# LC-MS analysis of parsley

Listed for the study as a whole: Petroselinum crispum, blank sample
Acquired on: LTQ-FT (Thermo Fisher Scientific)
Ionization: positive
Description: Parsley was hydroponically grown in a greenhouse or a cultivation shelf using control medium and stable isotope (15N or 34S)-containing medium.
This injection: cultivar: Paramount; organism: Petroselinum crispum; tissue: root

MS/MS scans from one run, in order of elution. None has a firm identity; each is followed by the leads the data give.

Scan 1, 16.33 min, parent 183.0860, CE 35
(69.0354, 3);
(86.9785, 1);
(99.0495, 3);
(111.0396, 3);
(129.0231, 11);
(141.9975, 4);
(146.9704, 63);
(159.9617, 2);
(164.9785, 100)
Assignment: Reads as inorganic or metal-containing ion. Estimated probability 0.80.

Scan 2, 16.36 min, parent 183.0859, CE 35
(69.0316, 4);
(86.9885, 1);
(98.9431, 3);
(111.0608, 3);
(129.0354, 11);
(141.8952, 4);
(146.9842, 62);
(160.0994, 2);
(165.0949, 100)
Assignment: Ion formula probably C6H15O6+. This scan alone may not settle the call. Much of the strong signal is not assigned to this ion. The spectrum may be mixed.

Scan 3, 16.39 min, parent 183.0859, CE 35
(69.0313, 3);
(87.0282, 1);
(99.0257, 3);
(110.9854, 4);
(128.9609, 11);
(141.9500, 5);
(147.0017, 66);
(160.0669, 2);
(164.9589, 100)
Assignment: Ion formula probably C6H15O6+. This scan alone may not settle the call. Much of the strong signal is not assigned to this ion. The spectrum may be mixed.

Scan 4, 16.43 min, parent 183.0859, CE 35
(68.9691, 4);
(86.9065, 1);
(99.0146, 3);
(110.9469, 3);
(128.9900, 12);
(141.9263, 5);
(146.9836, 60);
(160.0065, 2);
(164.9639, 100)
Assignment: Ion formula probably C6H15O6+. This scan alone may not settle the call. Much of the strong signal is not assigned to this ion.

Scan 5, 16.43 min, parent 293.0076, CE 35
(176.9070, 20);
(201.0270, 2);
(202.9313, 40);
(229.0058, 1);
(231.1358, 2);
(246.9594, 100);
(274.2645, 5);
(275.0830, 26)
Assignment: Reads as inorganic or metal-containing ion. Estimated probability 0.65.

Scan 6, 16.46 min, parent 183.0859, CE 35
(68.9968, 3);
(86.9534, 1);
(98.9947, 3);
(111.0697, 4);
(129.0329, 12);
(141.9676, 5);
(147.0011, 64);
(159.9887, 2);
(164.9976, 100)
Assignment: Ion formula probably C6H15O6+. This scan alone may not settle the call. Much of the strong signal is not assigned to this ion. The spectrum may be mixed.

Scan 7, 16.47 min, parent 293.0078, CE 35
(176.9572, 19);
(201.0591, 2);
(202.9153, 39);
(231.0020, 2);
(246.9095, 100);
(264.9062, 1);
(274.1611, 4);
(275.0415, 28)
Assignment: Reads as inorganic or metal-containing ion. Estimated probability 0.80.

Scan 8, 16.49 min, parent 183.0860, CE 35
(68.9361, 4);
(87.0231, 1);
(98.9886, 3);
(111.0310, 3);
(128.9676, 11);
(141.9957, 4);
(147.0148, 62);
(160.0309, 2);
(165.0764, 100) <C6H13O5+ loss of H2O>
Assignment: Ion formula probably C6H15O6+. This scan alone may not settle the call. Estimated probability 0.70. The spectrum may be mixed.
Candidates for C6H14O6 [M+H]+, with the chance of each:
- 15% Mannitol, OCC(O)C(O)C(O)C(O)CO
- 85% not listed

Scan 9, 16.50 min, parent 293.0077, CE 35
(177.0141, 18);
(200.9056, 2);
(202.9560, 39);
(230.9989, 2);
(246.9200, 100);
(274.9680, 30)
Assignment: Reads as inorganic or metal-containing ion. This scan alone may not settle the call. Estimated probability 0.78.

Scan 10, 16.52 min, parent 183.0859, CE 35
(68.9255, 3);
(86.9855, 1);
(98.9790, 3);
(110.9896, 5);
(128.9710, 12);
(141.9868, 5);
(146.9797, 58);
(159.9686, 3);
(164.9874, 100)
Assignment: Ion formula probably C6H15O6+. This scan alone may not settle the call. Much of the strong signal is not assigned to this ion.

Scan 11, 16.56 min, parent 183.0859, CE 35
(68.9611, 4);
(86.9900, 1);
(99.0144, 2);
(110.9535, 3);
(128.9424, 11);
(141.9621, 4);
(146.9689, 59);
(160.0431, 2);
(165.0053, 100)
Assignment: Ion formula probably C6H15O6+. This scan alone may not settle the call. Much of the strong signal is not assigned to this ion.

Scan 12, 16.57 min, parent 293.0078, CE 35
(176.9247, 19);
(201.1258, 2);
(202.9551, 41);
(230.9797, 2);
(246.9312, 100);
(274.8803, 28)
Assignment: Reads as inorganic or metal-containing ion. This scan alone may not settle the call. Estimated probability 0.78.

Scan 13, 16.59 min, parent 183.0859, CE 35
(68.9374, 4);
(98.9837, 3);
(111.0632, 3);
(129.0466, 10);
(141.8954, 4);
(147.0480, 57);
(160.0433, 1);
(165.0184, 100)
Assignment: Ion formula probably C6H15O6+. This scan alone may not settle the call. Much of the strong signal is not assigned to this ion.

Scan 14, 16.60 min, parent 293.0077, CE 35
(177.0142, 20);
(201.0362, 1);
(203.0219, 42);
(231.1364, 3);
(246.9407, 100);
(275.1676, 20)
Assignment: Reads as inorganic or metal-containing ion. This scan alone may not settle the call. Estimated probability 0.78.

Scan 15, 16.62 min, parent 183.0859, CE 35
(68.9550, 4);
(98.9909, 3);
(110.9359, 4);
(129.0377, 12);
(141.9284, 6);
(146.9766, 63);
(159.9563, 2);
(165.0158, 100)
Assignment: Ion formula probably C6H15O6+. This scan alone may not settle the call. Much of the strong signal is not assigned to this ion.

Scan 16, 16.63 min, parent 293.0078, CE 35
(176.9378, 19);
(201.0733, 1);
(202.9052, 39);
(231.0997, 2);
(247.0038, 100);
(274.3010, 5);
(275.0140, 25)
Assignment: Reads as inorganic or metal-containing ion. This scan alone may not settle the call. Estimated probability 0.78.

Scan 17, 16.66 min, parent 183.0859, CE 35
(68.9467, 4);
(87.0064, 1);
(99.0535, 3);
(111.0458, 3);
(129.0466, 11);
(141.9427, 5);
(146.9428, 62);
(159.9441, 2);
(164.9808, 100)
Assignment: Ion formula probably C6H15O6+. This scan alone may not settle the call. Much of the strong signal is not assigned to this ion.

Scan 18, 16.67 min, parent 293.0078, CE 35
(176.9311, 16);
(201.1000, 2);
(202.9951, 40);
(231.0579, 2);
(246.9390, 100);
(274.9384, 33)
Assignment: Reads as inorganic or metal-containing ion. Estimated probability 0.65.

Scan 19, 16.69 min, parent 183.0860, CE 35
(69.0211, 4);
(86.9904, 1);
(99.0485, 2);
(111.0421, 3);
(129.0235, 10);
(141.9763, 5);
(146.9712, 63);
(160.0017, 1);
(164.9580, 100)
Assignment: Ion formula probably C6H15O6+. This scan alone may not settle the call. Much of the strong signal is not assigned to this ion.

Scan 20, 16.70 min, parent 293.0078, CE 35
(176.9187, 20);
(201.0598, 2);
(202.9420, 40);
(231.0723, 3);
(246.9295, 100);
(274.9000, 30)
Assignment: Reads as inorganic or metal-containing ion. Estimated probability 0.80.

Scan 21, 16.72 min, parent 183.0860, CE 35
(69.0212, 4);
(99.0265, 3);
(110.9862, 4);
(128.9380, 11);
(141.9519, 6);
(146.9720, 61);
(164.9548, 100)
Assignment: Ion formula probably C6H15O6+. This scan alone may not settle the call. Much of the strong signal is not assigned to this ion.

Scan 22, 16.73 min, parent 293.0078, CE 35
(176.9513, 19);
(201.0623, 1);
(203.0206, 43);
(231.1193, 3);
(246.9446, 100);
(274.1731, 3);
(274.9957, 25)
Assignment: Reads as inorganic or metal-containing ion. This scan alone may not settle the call. Estimated probability 0.78.

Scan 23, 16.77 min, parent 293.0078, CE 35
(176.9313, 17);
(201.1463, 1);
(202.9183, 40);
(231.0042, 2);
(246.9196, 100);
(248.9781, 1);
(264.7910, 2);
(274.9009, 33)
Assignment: Reads as inorganic or metal-containing ion. Estimated probability 0.65.

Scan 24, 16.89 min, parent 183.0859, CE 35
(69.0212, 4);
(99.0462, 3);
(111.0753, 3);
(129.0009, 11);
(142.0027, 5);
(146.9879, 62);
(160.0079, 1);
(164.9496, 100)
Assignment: Ion formula probably C6H15O6+. This scan alone may not settle the call. Much of the strong signal is not assigned to this ion. The spectrum may be mixed.

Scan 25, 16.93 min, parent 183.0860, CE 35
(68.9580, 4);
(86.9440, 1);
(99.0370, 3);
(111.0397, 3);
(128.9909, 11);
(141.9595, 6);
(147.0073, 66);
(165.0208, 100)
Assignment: Ion formula probably C6H15O6+. This scan alone may not settle the call. Much of the strong signal is not assigned to this ion.
